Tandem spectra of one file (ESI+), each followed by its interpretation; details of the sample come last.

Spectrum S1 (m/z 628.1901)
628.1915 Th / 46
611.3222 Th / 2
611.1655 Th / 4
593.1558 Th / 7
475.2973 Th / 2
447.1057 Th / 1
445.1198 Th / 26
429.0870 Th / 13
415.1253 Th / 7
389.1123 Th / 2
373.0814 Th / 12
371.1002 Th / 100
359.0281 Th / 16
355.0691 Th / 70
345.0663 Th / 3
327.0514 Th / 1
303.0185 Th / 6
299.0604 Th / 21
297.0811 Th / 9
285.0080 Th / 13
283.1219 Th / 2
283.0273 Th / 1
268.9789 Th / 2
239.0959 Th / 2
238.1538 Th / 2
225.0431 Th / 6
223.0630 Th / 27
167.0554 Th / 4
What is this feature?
Likely siloxane background ion. Elutes at 238 s.

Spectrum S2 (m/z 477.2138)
477.2132 Th / 55 (C22H39O7P2+ (precursor))
435.2041 Th / 3
435.1667 Th / 100 (C19H33O7P2+)
432.9872 Th / 2
417.1570 Th / 13 (C19H31O6P2+)
379.1085 Th / 20 (C15H25O7P2+)
361.0913 Th / 5
347.3149 Th / 1
271.0472 Th / 4 (C8H17O6P2+)
229.0012 Th / 90 (C5H11O6P2+)
228.9554 Th / 1
215.0806 Th / 2
198.9893 Th / 4
183.0410 Th / 51
165.0295 Th / 40
159.0192 Th / 5 (C6H8O3P+)
153.0266 Th / 2
149.0222 Th / 2
147.1122 Th / 2
147.0202 Th / 10 (C5H8O3P+)
139.0749 Th / 4
135.0207 Th / 5 (C4H8O3P+)
127.0727 Th / 2
119.0258 Th / 1
117.0235 Th / 1
117.0109 Th / 5
59.0617 Th / 2
Identity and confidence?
Tentative composition C22H39O7P2+. Class: Benzene and substituted derivatives. Elutes at 239 s.

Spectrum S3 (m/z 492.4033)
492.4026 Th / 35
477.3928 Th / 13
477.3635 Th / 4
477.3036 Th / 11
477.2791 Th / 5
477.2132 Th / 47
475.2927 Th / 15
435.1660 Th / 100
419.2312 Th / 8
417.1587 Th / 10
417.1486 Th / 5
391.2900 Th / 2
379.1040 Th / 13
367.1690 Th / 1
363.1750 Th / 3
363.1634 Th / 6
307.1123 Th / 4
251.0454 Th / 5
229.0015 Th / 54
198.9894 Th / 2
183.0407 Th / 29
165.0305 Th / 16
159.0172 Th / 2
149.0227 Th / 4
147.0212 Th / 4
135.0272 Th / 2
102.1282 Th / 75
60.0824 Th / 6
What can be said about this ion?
Tentative composition C30H54NO4+. This scan alone may not settle the call. Some main peaks are unassigned, so the spectrum may be mixed. Elutes at 240 s.

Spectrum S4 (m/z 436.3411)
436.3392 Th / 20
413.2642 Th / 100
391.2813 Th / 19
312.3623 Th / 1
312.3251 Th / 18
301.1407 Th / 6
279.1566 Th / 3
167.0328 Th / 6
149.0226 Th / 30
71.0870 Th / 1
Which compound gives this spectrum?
Ion formula C26H46NO4+; adduct and structure open. This scan alone may not settle the call. Some main peaks are unassigned, so the spectrum may be mixed. Elutes at 242 s.

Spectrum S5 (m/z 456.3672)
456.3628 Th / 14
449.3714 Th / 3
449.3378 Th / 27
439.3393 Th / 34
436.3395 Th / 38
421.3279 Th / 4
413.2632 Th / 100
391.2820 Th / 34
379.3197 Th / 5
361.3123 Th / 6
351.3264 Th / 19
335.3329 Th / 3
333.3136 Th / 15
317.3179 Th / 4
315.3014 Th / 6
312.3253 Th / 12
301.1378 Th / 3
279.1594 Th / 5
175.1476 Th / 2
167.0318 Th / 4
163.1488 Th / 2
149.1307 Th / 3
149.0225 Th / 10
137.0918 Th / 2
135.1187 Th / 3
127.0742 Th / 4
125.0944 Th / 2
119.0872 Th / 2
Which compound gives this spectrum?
Ion formula C26H50NO5+; adduct and structure open. This scan alone may not settle the call. Some main peaks are unassigned, so the spectrum may be mixed. Elutes at 242 s.

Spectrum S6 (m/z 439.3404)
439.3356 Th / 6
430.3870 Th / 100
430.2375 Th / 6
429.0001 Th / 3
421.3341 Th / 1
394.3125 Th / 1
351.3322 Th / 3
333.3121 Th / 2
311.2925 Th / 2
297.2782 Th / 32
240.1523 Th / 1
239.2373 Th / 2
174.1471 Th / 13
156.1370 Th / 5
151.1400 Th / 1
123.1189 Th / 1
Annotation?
Tentative composition C26H47O5+. Another ion of the same compound would help confirm this. Some main peaks are unassigned, so the spectrum may be mixed. Elutes at 244 s.

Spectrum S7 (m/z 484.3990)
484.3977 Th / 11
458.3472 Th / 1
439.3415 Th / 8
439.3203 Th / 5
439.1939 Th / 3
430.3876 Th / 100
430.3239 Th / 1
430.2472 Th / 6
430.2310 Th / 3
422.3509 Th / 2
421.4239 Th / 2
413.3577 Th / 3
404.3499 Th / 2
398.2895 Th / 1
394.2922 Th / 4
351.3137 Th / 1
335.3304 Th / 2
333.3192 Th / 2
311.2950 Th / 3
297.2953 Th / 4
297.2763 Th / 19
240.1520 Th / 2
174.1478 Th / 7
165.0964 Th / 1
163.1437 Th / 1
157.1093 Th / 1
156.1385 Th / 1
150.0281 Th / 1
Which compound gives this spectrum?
Formula candidates: C28H54NO5+ (score 0.68, explains 55%). Under C28H54NO5+: fragment formulas: 439.3415 C26H47O5+, 430.3876 C25H52NO4+, 297.2763 C19H37O2+, 174.1478 C9H20NO2+. Elutes at 245 s.

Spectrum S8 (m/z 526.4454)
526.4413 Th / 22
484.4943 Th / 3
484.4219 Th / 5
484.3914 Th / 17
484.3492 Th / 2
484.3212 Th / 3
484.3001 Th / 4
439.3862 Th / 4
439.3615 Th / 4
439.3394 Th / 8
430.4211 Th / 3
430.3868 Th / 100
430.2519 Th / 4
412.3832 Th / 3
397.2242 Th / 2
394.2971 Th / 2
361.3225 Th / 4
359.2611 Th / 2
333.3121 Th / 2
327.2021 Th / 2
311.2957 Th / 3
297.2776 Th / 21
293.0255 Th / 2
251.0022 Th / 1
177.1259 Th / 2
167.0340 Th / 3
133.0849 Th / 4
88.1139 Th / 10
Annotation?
Formula candidates: C31H60NO5+ (score 0.65, explains 48%). Under C31H60NO5+: fragment formulas: 439.3394 C26H47O5+, 430.3868 C25H52NO4+, 297.2776 C19H37O2+. Elutes at 245 s.

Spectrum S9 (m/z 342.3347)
342.3341 Th / 9 (C21H44NO2+ (precursor))
325.3091 Th / 23 (C21H41O2+)
324.3249 Th / 100 (C21H42NO+)
324.2237 Th / 3
324.1910 Th / 3
307.2981 Th / 7 (C21H39O+)
289.2859 Th / 3
282.1842 Th / 2
279.0912 Th / 10
269.2552 Th / 2
255.2358 Th / 3
241.1208 Th / 2
227.2013 Th / 3
219.0573 Th / 5
213.1879 Th / 3
209.1879 Th / 2
199.0673 Th / 2
185.1529 Th / 2
181.1619 Th / 2
171.1505 Th / 2
167.1420 Th / 2
163.1448 Th / 2
153.1256 Th / 3
149.1328 Th / 3
143.1071 Th / 2
139.1122 Th / 2
135.1151 Th / 3
57.0713 Th / 2
Best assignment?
Ion C21H44NO2+, likely [M+H]+ of C21H43NO2; structure open. Elutes at 248 s.

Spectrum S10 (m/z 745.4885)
745.4852 Th / 90 (C44H65N4O6+ (precursor))
728.4583 Th / 12 (C44H62N3O6+)
672.3959 Th / 2
219.1736 Th / 100 (C15H23O+)
203.1421 Th / 1
163.1110 Th / 4 (C11H15O+)
What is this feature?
[M+NH4]+ of C44H61N3O6; best candidate, uncertain: CC(C)(C)c1cc(Cn2c(=O)n(Cc3cc(C(C)(C)C)c(O)c(C(C)(C)C)c3)c(=O)n(Cc3cc(C(C)(C)C)c(O)c(C(C)(C)C)c3)c2=O)ccc1O. Class: Benzene and substituted derivatives. Elutes at 255 s.
Chance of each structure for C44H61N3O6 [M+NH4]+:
  CC(C)(C)c1cc(Cn2c(=O)n(Cc3cc(C(C)(C)C)c(O)c(C(C)(C)C)c3)c(=O)n(Cc3cc(C(C)(C)C)c(O)c(C(C)(C)C)c3)c2=O)ccc1O (67%)
  none of these (33%)

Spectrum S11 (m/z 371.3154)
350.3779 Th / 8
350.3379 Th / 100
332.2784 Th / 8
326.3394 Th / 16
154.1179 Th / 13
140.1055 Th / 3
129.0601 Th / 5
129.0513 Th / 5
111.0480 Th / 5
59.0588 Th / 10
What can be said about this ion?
Tentative composition C22H43O4+. This scan alone may not settle the call. Some main peaks are unassigned, so the spectrum may be mixed. Elutes at 256 s.

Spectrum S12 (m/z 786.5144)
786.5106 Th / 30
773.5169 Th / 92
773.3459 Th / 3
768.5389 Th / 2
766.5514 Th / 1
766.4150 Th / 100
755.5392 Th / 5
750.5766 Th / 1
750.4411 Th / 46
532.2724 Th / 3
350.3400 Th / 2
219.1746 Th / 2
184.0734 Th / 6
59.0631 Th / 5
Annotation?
Tentative composition C46H68N5O6+. Another ion of the same compound would help confirm this. Some main peaks are unassigned, so the spectrum may be mixed. Elutes at 258 s.

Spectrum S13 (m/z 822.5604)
822.5593 Th / 77 (C46H81NO9P+ (precursor))
804.5499 Th / 100 (C46H79NO8P+)
565.4008 Th / 12 (C33H58O5P+)
360.3227 Th / 9
283.2039 Th / 1
184.0724 Th / 37 (C5H15NO4P+)
Best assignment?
Tentatively the lipid PC 38:6;O (C46H80NO9P, [M+H]+). Elutes at 266 s.

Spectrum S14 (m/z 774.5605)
774.5609 Th / 62 (C42H81NO9P+ (precursor))
756.5501 Th / 100 (C42H79NO8P+)
697.6532 Th / 7
675.6741 Th / 3
437.3429 Th / 2
437.3113 Th / 1
436.3272 Th / 3
360.3229 Th / 62
338.3407 Th / 1
184.0728 Th / 31 (C5H15NO4P+)
What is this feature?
Tentatively the lipid PC 34:2;O (C42H80NO9P, [M+H]+). This scan alone may not settle the call. Elutes at 271 s.

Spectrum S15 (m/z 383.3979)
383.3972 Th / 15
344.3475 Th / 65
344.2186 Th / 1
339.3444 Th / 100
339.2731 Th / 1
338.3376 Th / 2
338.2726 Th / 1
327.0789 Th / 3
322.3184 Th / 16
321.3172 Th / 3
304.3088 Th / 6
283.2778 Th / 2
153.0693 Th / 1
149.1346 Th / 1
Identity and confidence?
Tentative composition C24H51N2O+. This scan alone may not settle the call. Some main peaks are unassigned, so the spectrum may be mixed. Elutes at 272 s.

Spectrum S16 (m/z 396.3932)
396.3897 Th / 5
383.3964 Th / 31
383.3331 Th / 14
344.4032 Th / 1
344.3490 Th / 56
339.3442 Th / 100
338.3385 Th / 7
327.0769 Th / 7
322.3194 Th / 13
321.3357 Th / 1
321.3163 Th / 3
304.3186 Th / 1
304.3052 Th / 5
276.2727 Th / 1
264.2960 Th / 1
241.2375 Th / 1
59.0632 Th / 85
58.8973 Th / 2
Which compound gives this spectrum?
Tentative composition C24H50N3O+. Another ion of the same compound would help confirm this. Some main peaks are unassigned, so the spectrum may be mixed. Elutes at 273 s.

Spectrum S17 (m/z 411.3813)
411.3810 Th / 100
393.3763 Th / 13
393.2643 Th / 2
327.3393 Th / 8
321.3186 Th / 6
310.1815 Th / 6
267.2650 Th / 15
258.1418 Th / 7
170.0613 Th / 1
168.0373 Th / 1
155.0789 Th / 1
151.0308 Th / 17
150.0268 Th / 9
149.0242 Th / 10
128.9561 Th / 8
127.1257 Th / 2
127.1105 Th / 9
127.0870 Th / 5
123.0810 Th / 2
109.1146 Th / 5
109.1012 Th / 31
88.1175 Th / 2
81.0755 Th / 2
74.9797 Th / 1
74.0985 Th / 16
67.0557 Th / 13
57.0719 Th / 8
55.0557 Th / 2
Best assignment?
Tentative composition C26H51O3+. Elutes at 275 s.

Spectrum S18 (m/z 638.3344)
638.3357 Th / 17 (C33H54NO7P2+ (precursor))
621.3094 Th / 100 (C33H51O7P2+)
565.2472 Th / 14 (C29H43O7P2+)
509.1849 Th / 20 (C25H35O7P2+)
453.1223 Th / 5 (C21H27O7P2+)
335.1768 Th / 4
279.1141 Th / 3
271.2053 Th / 2
223.0518 Th / 2
Best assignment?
Tentative composition C33H54NO7P2+. Elutes at 276 s.
Chance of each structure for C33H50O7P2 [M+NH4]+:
  CC(C)(C)c1ccc(OP2OCC3(CO2)COP(=O)(Oc2ccc(C(C)(C)C)cc2C(C)(C)C)OC3)c(C(C)(C)C)c1 (39%)
  none of these (61%)

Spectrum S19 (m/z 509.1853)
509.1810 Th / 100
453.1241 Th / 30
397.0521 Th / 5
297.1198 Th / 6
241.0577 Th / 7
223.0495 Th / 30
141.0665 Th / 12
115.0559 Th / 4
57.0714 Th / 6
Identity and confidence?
Likely metal adduct ion. Elutes at 285 s.

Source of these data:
Sample origin: Homo sapiens
Run details: material: plasma
Title: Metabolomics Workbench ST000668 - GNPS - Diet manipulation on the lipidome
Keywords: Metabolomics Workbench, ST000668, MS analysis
